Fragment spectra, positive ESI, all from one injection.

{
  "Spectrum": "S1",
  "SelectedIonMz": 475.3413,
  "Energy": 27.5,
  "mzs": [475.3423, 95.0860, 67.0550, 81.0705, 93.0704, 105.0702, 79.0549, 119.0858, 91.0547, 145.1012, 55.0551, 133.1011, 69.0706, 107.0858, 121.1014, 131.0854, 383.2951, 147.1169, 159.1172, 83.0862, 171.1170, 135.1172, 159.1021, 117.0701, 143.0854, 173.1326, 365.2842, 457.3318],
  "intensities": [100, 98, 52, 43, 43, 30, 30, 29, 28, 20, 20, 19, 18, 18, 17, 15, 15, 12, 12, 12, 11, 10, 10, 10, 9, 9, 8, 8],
  "ion": ["C29H47O5+ (precursor)", "C7H11+", "C5H7+", "C6H9+", "C7H9+", "C8H9+", "C6H7+", "C9H11+", "C7H7+", "C11H13+", "C4H7+", "C10H13+", "C5H9+", "C8H11+", "C9H13+", "C10H11+", "C26H39O2+ loss of C3H8O3", "C11H15+", "C12H15+", "C6H11+", "C13H15+", "C10H15+", "C8H15O3+", "C9H9+", "C11H11+", "C13H17+", "C26H37O+", "C29H45O4+ loss of H2O"]
}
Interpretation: Best ion formula, uncertain: C29H47O5+. Estimated probability 0.65.

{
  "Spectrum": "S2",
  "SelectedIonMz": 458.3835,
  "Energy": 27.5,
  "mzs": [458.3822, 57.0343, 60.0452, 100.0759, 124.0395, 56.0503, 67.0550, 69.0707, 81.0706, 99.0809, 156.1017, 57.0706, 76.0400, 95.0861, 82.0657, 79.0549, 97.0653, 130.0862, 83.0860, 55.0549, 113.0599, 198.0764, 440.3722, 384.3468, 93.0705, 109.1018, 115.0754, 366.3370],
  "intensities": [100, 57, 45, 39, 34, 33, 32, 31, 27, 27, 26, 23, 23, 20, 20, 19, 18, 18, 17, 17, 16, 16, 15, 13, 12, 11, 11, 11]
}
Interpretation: By mass alone: 156.1017 C8H14NO2+, 130.0862 C6H12NO2+, 124.0395 C6H6NO2+, 115.0754 C6H11O2+, 113.0599 C6H9O2+, 100.0759 C5H10NO+, 99.0809 C6H11O+, 97.0653 C6H9O+, 83.0860 C6H11+, 82.0657 C5H8N+. No formula scored well. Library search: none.

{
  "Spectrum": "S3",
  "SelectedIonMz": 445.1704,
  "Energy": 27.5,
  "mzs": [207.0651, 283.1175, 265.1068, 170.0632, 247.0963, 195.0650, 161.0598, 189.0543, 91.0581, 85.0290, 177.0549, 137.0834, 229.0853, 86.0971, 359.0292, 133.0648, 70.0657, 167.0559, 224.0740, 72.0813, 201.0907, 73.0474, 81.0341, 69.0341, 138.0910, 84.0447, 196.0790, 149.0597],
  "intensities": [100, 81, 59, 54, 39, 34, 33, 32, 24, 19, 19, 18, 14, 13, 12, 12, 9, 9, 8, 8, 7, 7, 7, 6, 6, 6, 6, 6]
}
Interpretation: Mass differences fit C6H10O5 to 283.1175, C6H12O6 to 265.1068. By mass alone: 138.0910 C8H12NO+, 85.0290 C4H5O2+, 84.0447 C4H6NO+, 81.0341 C5H5O+, 72.0813 C4H10N+, 70.0657 C4H8N+. No formula scored well. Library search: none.

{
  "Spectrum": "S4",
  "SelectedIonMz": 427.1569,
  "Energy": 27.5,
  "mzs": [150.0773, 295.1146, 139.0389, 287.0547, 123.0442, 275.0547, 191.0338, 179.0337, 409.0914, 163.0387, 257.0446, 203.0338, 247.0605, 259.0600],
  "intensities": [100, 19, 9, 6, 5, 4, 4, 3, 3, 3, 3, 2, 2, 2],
  "ion": ["C6H8N5+", "C11H15N6O4+", "C7H7O3+", "", "C7H7O2+", "", "", "", "", "", "", "", "", ""]
}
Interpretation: [M+H]+ of C16H22N6O8; best candidate, uncertain: CC(O)C(NC(=O)N(C)c1ncnc2c1ncn2C1OC(CO)C(O)C1O)C(=O)O. Estimated probability 0.54.
Possible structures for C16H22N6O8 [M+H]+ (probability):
  0.54 CC(O)C(NC(=O)N(C)c1ncnc2c1ncn2C1OC(CO)C(O)C1O)C(=O)O
  0.46 something else

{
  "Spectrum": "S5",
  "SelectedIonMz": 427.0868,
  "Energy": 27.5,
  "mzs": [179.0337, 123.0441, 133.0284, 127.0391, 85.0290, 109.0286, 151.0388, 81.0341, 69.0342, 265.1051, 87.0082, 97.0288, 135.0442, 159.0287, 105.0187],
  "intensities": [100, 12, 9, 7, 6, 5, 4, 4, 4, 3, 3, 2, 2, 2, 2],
  "ion": ["C9H7O4+", "C7H7O2+", "C8H5O2+", "C6H7O3+", "C4H5O2+", "C6H5O2+", "C8H7O3+", "", "", "", "", "", "", "", ""]
}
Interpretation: Tentatively O=C(O)CC(=O)OCC1OC(Oc2cc3ccc(=O)oc3cc2O)C(O)C(O)C1O or a related isomer (C18H18O12, [M+H]+). Estimated probability 0.53.
Possible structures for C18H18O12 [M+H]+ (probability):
  0.16 O=C(O)CC(=O)OCC1OC(Oc2cc3ccc(=O)oc3cc2O)C(O)C(O)C1O
  0.06 O=C(O)CC(=O)OCC1OC(Oc2c(O)ccc3ccc(=O)oc23)C(O)C(O)C1O (in silico)
  0.06 O=C(O)CC(=O)OCC1OC(Oc2ccc3ccc(=O)oc3c2O)C(O)C(O)C1O (in silico)
  0.72 something else

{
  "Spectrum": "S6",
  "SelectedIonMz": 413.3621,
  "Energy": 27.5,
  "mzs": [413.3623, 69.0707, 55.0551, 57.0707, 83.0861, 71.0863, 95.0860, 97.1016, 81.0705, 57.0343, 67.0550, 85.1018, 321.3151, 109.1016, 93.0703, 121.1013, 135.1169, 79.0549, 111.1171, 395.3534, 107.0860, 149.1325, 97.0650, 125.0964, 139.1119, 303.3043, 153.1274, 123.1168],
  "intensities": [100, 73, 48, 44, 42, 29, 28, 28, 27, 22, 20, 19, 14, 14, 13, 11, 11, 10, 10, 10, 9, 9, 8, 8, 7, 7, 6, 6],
  "ion": ["C25H49O4+ (precursor)", "C5H9+", "C4H7+", "C4H9+", "C6H11+", "C5H11+", "C7H11+", "C7H13+", "C6H9+", "C3H5O+", "C5H7+", "C6H13+", "C22H41O+ loss of C3H8O3", "C8H13+", "C7H9+", "C9H13+", "C10H15+", "C6H7+", "C8H15+", "C25H47O3+ loss of H2O", "C8H11+", "C11H17+", "C6H9O+", "C8H13O+", "C9H15O+", "C22H39+", "C10H17O+", "C9H15+"]
}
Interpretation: Ion formula C25H49O4+; adduct and structure open. Estimated probability 1.00.

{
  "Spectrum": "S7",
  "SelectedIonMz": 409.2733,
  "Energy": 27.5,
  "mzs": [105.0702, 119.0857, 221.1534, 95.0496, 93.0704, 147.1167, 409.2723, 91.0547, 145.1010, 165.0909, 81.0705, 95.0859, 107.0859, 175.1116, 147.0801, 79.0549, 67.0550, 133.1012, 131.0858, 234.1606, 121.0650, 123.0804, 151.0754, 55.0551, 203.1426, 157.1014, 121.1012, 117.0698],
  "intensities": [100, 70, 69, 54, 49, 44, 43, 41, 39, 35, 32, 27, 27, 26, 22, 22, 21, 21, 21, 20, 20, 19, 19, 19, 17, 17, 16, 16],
  "ion": ["C8H9+", "C9H11+", "C14H21O2+", "C6H7O+", "C7H9+", "C11H15+", "C27H37O3+ (precursor)", "C7H7+", "C11H13+", "C10H13O2+", "C6H9+", "C7H11+", "C8H11+", "C12H15O+", "C10H11O+", "C6H7+", "C5H7+", "C10H13+", "C10H11+", "C15H22O2+•", "C8H9O+", "C8H11O+", "C9H11O2+", "C4H7+", "C14H19O+", "C12H13+", "C9H13+", "C9H9+"]
}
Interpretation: Likely formula C27H36O3 ([M+H]+, ion C27H37O3+). Estimated probability 0.80.
Possible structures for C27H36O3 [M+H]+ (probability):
  0.23 Apo-10'-violaxanthal, CC(C=CC=O)=CC=CC=C(C)C=CC=C(C)C=CC12OC1(C)CC(O)CC2(C)C
  0.05 CC(C=CC=O)=CC=CC=C(C)C=CC=C(C)C1C=C2C(C)(C)CC(O)CC2(C)O1 (in silico)
  0.03 CC(=O)CCCC(C)(C)C(=O)C=CC(C)=CC=CC(C)=CC=CC=C(C)C=CC=O
  0.69 something else

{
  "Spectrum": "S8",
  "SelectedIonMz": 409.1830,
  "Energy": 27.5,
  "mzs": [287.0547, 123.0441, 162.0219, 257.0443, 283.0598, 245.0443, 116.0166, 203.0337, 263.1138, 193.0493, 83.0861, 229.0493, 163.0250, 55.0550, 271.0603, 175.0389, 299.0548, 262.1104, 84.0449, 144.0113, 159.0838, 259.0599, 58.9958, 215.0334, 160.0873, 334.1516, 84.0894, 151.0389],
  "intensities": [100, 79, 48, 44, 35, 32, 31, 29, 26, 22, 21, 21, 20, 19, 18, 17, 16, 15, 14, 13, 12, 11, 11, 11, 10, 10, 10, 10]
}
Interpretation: Mass differences fit C2H5NO2 to 334.1516. By mass alone: 160.0873 C9H10N3+, 123.0441 C7H7O2+, 84.0449 C4H6NO+, 83.0861 C6H11+. No formula scored well. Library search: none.

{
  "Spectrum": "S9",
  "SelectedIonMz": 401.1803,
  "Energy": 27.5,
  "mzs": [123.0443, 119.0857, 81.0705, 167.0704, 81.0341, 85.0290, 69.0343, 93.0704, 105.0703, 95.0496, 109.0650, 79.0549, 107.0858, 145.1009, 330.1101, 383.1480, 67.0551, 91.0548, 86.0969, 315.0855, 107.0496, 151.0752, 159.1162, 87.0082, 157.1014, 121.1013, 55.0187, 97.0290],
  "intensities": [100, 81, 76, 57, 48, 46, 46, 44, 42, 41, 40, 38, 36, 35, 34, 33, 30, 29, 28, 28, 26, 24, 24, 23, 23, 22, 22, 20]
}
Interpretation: By mass alone: 167.0704 C9H11O3+, 157.1014 C12H13+, 145.1009 C11H13+, 123.0443 C7H7O2+, 121.1013 C9H13+, 119.0857 C9H11+, 109.0650 C7H9O+, 107.0858 C8H11+, 107.0496 C7H7O+, 105.0703 C8H9+, 97.0290 C5H5O2+, 95.0496 C6H7O+, 93.0704 C7H9+, 91.0548 C7H7+, 87.0082 C3H3O3+, 86.0969 C5H12N+. No formula scored well. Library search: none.

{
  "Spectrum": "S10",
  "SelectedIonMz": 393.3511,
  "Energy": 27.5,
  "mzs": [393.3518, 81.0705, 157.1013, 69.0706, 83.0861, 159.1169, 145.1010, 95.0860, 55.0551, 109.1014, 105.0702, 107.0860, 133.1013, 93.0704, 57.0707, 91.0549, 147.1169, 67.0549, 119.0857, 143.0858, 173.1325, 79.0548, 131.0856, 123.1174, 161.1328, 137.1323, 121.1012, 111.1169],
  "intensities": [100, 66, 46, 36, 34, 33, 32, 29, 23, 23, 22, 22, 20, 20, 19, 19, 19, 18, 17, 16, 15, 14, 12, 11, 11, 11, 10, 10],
  "ion": ["C29H45+ (precursor)", "C6H9+", "C12H13+", "C5H9+", "C6H11+", "C12H15+", "C11H13+", "C7H11+", "C4H7+", "C8H13+", "C8H9+", "C8H11+", "C10H13+", "C7H9+", "C4H9+", "C7H7+", "C11H15+", "C5H7+", "C9H11+", "C11H11+", "C13H17+", "C6H7+", "C10H11+", "C9H15+", "C12H17+", "C10H17+", "C9H13+", "C8H15+"]
}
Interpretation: Best ion formula, uncertain: C29H45+. Estimated probability 0.77.

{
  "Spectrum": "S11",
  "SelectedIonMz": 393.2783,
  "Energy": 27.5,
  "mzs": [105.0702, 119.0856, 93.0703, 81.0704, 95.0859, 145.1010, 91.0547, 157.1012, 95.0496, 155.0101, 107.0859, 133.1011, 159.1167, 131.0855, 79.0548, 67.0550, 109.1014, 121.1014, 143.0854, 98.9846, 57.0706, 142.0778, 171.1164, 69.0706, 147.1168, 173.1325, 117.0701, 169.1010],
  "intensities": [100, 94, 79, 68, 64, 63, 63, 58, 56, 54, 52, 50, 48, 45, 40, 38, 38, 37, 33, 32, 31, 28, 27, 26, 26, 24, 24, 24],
  "ion": ["C8H9+", "C9H11+", "C7H9+", "C6H9+", "C7H11+", "C11H13+", "C7H7+", "C12H13+", "C6H7O+", "", "C8H11+", "C10H13+", "C12H15+", "C10H11+", "C6H7+", "C5H7+", "C8H13+", "C9H13+", "C11H11+", "", "C4H9+", "C11H10+•", "C13H15+", "C5H9+", "C11H15+", "C13H17+", "C9H9+", "C13H13+"]
}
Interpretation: Likely formula C27H36O2 ([M+H]+, ion C27H37O2+). Estimated probability 0.73.
Possible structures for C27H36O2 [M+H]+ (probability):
  0.37 3-hydroxy-10'-apo-alpha-carotenal, CC(C=CC=O)=CC=CC=C(C)C=CC=C(C)C=CC1C(C)=CC(O)CC1(C)C
  0.63 something else

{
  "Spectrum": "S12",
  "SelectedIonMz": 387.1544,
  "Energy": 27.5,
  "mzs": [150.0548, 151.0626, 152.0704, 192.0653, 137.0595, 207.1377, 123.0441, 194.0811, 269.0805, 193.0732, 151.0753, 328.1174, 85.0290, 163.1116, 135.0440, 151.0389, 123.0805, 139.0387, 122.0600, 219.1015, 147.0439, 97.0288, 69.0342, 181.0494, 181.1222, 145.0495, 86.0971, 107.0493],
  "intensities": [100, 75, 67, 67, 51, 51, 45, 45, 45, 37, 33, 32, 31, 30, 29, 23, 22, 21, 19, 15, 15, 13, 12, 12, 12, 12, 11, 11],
  "ion": ["C8H8NO2+", "C8H9NO2+•", "C8H10NO2+", "C10H10NO3+", "C8H9O2+", "C13H19O2+", "C7H7O2+", "C10H12NO3+", "C16H13O4+", "C10H11NO3+•", "C9H11O2+", "C18H18NO5+ loss of C2H5NO", "C4H5O2+", "C11H15O+", "C8H7O2+", "C8H7O3+", "C8H11O+", "C7H7O3+", "C7H8NO+", "C13H15O3+", "C9H7O2+", "C5H5O2+", "C4H5O+", "C9H9O4+", "C11H17O2+", "C6H9O4+", "C5H12N+", "C7H7O+"]
}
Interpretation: Tentatively N-Acetyldopamine dimer-3, CC(=O)NCCc1ccc2c(c1)OC(NC(C)=O)C(c1ccc(O)c(O)c1)O2 or a related isomer (C20H22N2O6, [M+H]+). Class: Benzodioxanes. Estimated probability 0.52.
Possible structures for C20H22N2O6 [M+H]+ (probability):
  0.38 N-Acetyldopamine dimer-3, CC(=O)NCCc1ccc2c(c1)OC(NC(C)=O)C(c1ccc(O)c(O)c1)O2
  0.35 N-Acetyldopamine dimer-1, CC(=O)NCCc1ccc2c(c1)OC(c1ccc(O)c(O)c1)C(NC(C)=O)O2
  0.27 something else

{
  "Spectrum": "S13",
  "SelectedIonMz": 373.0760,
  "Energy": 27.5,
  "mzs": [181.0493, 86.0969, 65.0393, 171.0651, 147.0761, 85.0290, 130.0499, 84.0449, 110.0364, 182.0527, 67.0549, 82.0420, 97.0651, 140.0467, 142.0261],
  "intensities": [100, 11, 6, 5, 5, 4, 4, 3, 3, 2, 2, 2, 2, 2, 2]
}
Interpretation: By mass alone: 147.0761 C5H11N2O3+, 86.0969 C5H12N+. No formula scored well. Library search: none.

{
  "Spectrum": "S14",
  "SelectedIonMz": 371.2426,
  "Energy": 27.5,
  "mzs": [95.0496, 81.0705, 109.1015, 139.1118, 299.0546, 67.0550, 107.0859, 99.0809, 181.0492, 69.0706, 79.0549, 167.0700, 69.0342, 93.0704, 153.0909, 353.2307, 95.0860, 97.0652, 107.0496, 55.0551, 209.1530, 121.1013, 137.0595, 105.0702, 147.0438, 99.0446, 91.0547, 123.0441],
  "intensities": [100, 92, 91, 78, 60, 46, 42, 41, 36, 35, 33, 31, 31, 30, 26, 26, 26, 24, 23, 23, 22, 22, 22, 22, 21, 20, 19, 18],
  "ion": ["C6H7O+", "C6H9+", "C8H13+", "C9H15O+", "", "C5H7+", "C8H11+", "C6H11O+", "C9H9O4+", "C5H9+", "C6H7+", "C9H11O3+", "C4H5O+", "C7H9+", "C9H13O2+", "", "C7H11+", "C6H9O+", "C7H7O+", "C4H7+", "C13H21O2+", "C9H13+", "C8H9O2+", "C8H9+", "C9H7O2+", "C5H7O2+", "C7H7+", "C7H7O2+"]
}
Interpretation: Likely formula C20H34O6 ([M+H]+, ion C20H35O6+). Estimated probability 0.81.

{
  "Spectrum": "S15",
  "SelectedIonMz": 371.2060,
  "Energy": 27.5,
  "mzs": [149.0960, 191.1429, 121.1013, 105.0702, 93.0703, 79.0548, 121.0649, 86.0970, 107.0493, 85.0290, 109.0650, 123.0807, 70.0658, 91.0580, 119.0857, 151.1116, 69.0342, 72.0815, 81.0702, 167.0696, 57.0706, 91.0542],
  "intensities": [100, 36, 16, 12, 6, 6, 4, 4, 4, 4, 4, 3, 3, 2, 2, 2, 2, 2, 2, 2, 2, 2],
  "ion": ["C10H13O+", "C13H19O+", "C9H13+", "C8H9+", "C7H9+", "C6H7+", "C8H9O+", "", "C7H7O+", "C4H5O2+", "", "", "", "", "", "", "", "", "", "", "", ""]
}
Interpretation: Likely formula C19H30O7 ([M+H]+, ion C19H31O7+). Estimated probability 0.75.

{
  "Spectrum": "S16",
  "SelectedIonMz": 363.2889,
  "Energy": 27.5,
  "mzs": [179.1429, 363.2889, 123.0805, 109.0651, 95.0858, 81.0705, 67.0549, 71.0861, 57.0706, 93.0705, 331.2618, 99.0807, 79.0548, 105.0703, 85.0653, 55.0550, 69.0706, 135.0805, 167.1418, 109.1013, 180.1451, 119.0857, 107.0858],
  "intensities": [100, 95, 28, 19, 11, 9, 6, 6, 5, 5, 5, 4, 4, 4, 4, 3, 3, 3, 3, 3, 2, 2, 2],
  "ion": ["C12H19O+", "C23H39O3+ (precursor)", "C8H11O+", "C7H9O+", "C7H11+", "C6H9+", "C5H7+", "C5H11+", "C4H9+", "C7H9+", "", "C6H11O+", "", "", "", "", "", "", "", "", "", "", ""]
}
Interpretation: Tentatively methyl 11-(3,4-dimethyl-5-pentylfuran-2-yl)undec-10-enoate, CCCCCc1oc(C=CCCCCCCCCC(=O)OC)c(C)c1C or a related isomer (C23H38O3, [M+H]+). Class: Fatty Acyls. Estimated probability 0.57.
Possible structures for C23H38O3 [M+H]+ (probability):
  0.57 methyl 11-(3,4-dimethyl-5-pentylfuran-2-yl)undec-10-enoate, CCCCCc1oc(C=CCCCCCCCCC(=O)OC)c(C)c1C
  0.43 something else

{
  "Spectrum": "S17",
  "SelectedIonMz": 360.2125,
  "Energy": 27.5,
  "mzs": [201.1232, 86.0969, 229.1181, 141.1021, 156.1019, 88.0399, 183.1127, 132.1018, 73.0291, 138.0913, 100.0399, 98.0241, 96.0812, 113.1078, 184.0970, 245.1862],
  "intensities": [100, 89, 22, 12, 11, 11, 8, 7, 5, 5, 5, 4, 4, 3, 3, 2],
  "ion": ["C9H17N2O3+", "C5H12N+", "C10H17N2O4+", "C7H13N2O+", "C8H14NO2+", "C3H6NO2+", "C9H15N2O2+", "C6H14NO2+", "C3H5O2+", "C8H12NO+", "C4H6NO2+", "", "", "", "", ""]
}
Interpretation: Tentatively Asp-Leu-Ile, CCC(C)C(NC(=O)C(CC(C)C)NC(=O)C(N)CC(=O)O)C(=O)O or a related isomer (C16H29N3O6, [M+H]+). Class: Polypeptides. Estimated probability 0.51.

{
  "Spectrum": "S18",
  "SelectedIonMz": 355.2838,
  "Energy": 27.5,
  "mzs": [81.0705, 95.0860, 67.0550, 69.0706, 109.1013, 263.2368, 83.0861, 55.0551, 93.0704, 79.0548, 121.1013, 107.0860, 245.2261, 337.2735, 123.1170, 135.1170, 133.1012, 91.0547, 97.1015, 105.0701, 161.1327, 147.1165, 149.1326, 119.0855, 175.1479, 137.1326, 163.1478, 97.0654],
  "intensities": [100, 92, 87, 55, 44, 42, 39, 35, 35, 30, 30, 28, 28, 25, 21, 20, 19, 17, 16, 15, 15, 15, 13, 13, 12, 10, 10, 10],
  "ion": ["C6H9+", "C7H11+", "C5H7+", "C5H9+", "C8H13+", "C18H31O+ loss of C3H8O3", "C6H11+", "C4H7+", "C7H9+", "C6H7+", "C9H13+", "C8H11+", "C18H29+", "C21H37O3+ loss of H2O", "C9H15+", "C10H15+", "C10H13+", "C7H7+", "C7H13+", "C8H9+", "C12H17+", "C11H15+", "C11H17+", "C9H11+", "C13H19+", "C10H17+", "C12H19+", "C6H9O+"]
}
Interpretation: Ion formula C21H39O4+; adduct and structure open. Estimated probability 1.00.

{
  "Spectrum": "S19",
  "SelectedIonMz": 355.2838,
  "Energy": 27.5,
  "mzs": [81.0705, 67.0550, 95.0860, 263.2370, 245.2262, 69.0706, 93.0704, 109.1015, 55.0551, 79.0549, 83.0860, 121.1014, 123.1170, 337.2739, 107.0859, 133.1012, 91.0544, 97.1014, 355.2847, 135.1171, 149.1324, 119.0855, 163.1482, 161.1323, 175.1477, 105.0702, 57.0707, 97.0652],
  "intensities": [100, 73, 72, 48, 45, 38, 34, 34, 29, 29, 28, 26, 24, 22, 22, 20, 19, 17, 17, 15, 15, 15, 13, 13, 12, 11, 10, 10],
  "ion": ["C6H9+", "C5H7+", "C7H11+", "C18H31O+ loss of C3H8O3", "C18H29+", "C5H9+", "C7H9+", "C8H13+", "C4H7+", "C6H7+", "C6H11+", "C9H13+", "C9H15+", "C21H37O3+ loss of H2O", "C8H11+", "C10H13+", "C7H7+", "C7H13+", "C21H39O4+ (precursor)", "C10H15+", "C11H17+", "C9H11+", "C12H19+", "C12H17+", "C13H19+", "C8H9+", "C4H9+", "C6H9O+"]
}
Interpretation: Likely formula C21H38O4 ([M+H]+, ion C21H39O4+). Estimated probability 0.97.

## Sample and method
Source given for the study: Cyperus rotundus
Acquired on: Q Exactive
Title: Reference metabolome of Cyperus rotundus, several tissues, redundant spectra removed
